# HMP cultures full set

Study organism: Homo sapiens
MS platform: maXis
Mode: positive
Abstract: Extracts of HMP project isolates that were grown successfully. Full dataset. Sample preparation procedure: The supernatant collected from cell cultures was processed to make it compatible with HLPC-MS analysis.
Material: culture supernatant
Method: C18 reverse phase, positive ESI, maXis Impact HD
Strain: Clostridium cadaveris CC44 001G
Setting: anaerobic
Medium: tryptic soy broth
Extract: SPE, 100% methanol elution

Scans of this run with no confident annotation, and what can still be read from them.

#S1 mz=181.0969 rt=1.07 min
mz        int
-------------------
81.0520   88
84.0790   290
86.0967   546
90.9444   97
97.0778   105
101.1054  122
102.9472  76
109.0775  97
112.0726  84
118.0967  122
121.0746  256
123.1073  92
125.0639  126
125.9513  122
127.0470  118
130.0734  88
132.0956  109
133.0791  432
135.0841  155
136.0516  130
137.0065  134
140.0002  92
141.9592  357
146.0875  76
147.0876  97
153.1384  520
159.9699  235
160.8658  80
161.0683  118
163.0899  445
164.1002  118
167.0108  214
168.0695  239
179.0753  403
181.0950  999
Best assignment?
Mass differences fit C2H4O2 to 121.0746. Small ions: 118.0967 C4H12N3O+, 86.0967 C5H12N+. Possible markers: 86.0967 (leucine or isoleucine immonium). Formula: undetermined. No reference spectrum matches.

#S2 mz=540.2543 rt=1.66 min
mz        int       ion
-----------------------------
136.0753  254       C8H10NO+
138.0540  150       C7H8NO2+
148.0687  89
150.0927  145
180.1013  157       C10H14NO2+
182.1191  83
198.1124  369       C10H16NO3+
214.0805  95        C8H12N3O4+
216.1221  669       C10H18NO4+
234.1325  150       C10H20NO5+
235.1475  87        C18H19+
262.1069  78        C14H16NO4+
263.1430  82        C19H19O+
280.1184  367       C14H18NO5+
281.1115  84        C13H17N2O5+
283.1032  120       C10H19O9+
313.1529  246       C18H21N2O3+
315.1735  120
341.1505  482
342.1532  103
343.1494  109       C15H23N2O7+
361.1751  188       C19H25N2O5+
362.1806  89
371.1646  255       C13H27N2O10+
379.1849  85        C19H27N2O6+
389.1701  346       C20H25N2O6+
397.2052  100       C17H33O10+
407.1899  136       C18H31O10+
456.2115  999       C24H30N3O6+ (loss of CH8O4)
457.2113  229
486.2199  361
487.2206  112
504.2343  155       C25H34N3O8+ (loss of 2 H2O)
505.2356  132
522.2441  152       C25H36N3O9+ (loss of H2O)
540.2523  92        C25H38N3O10+ (precursor)
Identity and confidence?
Likely formula C25H37N3O10 ([M+H]+, ion C25H38N3O10+). Likely class: Carboxylic acids and derivatives. (p = 0.86)

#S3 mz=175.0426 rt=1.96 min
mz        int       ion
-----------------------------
99.0438   514       C5H7O2+ (loss of C2H4OS)
111.0267  84        C6H7S+ (loss of CH2O2 + H2O)
121.0471  96
127.0082  120
127.0384  999       C6H7O3+ (loss of CH4S)
128.8868  76
133.1042  112
137.0428  136
147.0469  128       C6H11O2S+ (loss of CO)
147.0946  96
160.0616  132
Annotation?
Tentative composition C7H11O3S+. (p = 0.52).
Structure candidates for C7H10O3S [M+H]+, most likely first: 5-(2-methylsulfanylethyl)oxolane-2,4-dione, CSCCC1OC(=O)CC1=O (0.20); 3-methyl-5-methylsulfanyl-5-oxopent-3-enoic acid, CSC(=O)C=C(C)CC(=O)O (0.05); 4-(methylsulfanylmethyl)oxane-2,6-dione, CSCC1CC(=O)OC(=O)C1 (0.04); none of these (0.71)

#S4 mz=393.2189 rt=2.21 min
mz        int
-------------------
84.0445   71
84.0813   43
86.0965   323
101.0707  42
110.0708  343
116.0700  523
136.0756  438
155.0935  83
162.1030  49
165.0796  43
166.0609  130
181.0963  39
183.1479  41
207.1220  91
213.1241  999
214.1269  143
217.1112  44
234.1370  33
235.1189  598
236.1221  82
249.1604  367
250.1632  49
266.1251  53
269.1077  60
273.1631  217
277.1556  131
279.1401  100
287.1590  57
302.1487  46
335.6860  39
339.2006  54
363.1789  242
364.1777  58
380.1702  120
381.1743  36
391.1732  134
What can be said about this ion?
Small ions: 116.0700 C5H10NO2+, 86.0965 C5H12N+, 84.0445 C4H6NO+. Possible markers: 86.0965 (leucine or isoleucine immonium). Formula: undetermined. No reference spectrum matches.

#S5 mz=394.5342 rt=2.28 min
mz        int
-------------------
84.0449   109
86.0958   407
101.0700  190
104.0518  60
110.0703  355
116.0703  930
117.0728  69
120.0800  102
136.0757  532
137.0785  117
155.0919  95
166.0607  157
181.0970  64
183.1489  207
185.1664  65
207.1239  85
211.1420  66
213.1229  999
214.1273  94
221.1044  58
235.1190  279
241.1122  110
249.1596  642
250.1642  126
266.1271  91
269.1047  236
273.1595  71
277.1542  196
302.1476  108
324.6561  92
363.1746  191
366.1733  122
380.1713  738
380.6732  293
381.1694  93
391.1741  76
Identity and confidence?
Small ions: 120.0800 C8H10N+, 116.0703 C5H10NO2+, 101.0700 C4H9N2O+, 86.0958 C5H12N+, 84.0449 C4H6NO+. Possible markers: 86.0958 (leucine or isoleucine immonium). Formula: undetermined. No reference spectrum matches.

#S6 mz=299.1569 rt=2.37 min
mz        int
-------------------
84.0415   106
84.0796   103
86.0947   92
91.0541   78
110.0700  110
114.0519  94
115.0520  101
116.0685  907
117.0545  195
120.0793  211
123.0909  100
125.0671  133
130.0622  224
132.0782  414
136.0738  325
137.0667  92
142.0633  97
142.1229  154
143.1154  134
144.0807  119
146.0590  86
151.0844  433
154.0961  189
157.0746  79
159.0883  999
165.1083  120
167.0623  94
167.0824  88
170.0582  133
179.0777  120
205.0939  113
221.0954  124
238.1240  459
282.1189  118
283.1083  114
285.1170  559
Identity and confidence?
Small ions: 144.0807 C10H10N+, 142.1229 C8H16NO+, 123.0909 C7H11N2+, 117.0545 C5H9O3+, 91.0541 C7H7+, 84.0796 C5H10N+. Formula: undetermined. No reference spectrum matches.

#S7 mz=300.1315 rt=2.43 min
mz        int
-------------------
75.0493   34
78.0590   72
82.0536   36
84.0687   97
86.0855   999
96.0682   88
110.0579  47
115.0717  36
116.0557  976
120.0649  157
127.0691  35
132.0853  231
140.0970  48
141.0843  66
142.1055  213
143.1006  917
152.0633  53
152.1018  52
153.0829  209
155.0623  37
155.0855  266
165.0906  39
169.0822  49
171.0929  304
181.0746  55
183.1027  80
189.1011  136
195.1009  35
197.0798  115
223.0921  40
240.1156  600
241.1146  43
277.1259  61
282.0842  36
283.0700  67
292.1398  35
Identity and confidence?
Small ions: 120.0649 C4H10NO3+. Formula: undetermined. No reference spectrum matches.

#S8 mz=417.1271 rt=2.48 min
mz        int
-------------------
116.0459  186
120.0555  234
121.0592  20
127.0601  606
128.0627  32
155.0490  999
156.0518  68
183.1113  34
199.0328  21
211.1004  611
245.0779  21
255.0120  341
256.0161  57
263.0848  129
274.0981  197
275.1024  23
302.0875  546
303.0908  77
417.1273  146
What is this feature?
Formula: undetermined. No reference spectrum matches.

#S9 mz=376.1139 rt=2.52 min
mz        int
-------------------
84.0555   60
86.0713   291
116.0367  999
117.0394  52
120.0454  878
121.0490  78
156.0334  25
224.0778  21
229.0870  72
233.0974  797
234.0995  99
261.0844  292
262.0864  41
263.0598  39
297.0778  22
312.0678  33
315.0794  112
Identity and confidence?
Ranked ion formulas (unconfirmed): C15H20F2N3O4S+ (98% of fragment height). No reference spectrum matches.

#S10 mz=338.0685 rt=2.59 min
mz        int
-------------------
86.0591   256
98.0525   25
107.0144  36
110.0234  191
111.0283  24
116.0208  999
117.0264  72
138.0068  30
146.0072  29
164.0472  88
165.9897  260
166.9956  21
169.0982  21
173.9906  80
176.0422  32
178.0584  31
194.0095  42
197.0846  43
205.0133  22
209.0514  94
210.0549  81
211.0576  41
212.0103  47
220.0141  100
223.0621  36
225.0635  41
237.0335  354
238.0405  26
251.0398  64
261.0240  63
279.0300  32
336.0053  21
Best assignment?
Small ions: 110.0234 C5H4NO2+, 86.0591 C4H8NO+. Formula: undetermined. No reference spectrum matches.

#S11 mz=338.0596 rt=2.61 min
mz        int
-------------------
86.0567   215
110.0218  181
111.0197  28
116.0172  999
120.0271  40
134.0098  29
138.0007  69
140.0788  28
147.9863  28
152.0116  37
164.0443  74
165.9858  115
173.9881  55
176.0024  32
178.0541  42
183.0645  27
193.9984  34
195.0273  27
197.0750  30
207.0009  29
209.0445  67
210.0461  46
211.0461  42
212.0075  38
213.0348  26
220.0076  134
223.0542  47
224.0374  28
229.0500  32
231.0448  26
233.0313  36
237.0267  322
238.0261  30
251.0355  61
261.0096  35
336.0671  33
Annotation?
Ranked ion formulas (unconfirmed): C14H13FN3O4S+ (86% of fragment height). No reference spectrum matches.

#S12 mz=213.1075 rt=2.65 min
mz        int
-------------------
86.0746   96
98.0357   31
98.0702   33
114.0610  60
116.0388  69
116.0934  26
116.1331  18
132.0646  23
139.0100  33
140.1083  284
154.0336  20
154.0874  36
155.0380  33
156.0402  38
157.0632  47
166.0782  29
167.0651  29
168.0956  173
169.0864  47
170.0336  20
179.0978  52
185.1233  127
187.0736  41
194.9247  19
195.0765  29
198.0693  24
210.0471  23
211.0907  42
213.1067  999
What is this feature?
Mass differences fit C2H6O to 167.0651. Formula: undetermined. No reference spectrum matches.

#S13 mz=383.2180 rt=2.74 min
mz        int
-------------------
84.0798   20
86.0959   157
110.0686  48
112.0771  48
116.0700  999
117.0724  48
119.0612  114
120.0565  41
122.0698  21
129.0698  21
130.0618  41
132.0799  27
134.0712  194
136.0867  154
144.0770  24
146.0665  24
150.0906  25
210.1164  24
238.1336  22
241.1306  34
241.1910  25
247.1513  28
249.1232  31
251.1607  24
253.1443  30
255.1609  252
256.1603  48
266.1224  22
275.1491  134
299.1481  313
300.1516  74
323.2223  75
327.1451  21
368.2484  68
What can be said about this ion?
Small ions: 116.0700 C5H10NO2+, 86.0959 C5H12N+. Possible markers: 86.0959 (leucine or isoleucine immonium). Ranked ion formulas (unconfirmed): C19H31N2O6+ (73% of fragment height). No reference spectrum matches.

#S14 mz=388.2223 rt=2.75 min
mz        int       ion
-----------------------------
84.0804   26
86.0963   34
105.0687  108       C8H9+
116.0700  198       C5H10NO2+
117.0581  62
118.0648  35
119.0723  20
120.0802  59        C8H10N+
129.0695  56        C10H9+
130.0648  104       C9H8N+
132.0805  432       C9H10N+
133.0847  60
144.0789  33
145.0876  55
146.0955  52        C10H12N+
173.0939  37
188.1427  691       C13H18N+
189.0988  22
189.1455  95
228.1377  24
229.1357  23
243.1506  21
245.1636  345       C15H21N2O+
246.1665  52
247.1177  22
273.1595  530       C16H21N2O2+
274.1660  61
275.1389  999       C15H19N2O3+
276.1438  124
388.2230  575       C21H30N3O4+ (precursor)
Annotation?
Likely formula C21H29N3O4 ([M+H]+, ion C21H30N3O4+). (p = 0.77)

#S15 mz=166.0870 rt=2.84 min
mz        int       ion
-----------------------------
84.9577   23
103.0555  72
120.0811  999       C8H10N+ (loss of CH2O2)
121.0858  120
149.0550  49
166.0879  189       C9H12NO2+ (precursor)
Identity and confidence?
Tentative composition C9H12NO2+. A better scan would help confirm this. (p = 0.78).
Structure candidates, most likely first: Cinnamic acid, O=C(O)C=Cc1ccccc1 as [M+NH4]+ (0.21); Phenylalanine, NC(Cc1ccccc1)C(=O)O as [M+H]+ (0.05); none of these (0.74)

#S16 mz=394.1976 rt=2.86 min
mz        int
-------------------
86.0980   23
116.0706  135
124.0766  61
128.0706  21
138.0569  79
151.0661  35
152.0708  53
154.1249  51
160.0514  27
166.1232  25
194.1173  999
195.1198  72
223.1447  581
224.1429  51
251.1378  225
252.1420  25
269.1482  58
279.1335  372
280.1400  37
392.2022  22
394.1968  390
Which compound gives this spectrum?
Small ions: 124.0766 C7H10NO+, 116.0706 C5H10NO2+. Ranked ion formulas (unconfirmed): C19H28N3O6+ (84% of fragment height). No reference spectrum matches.
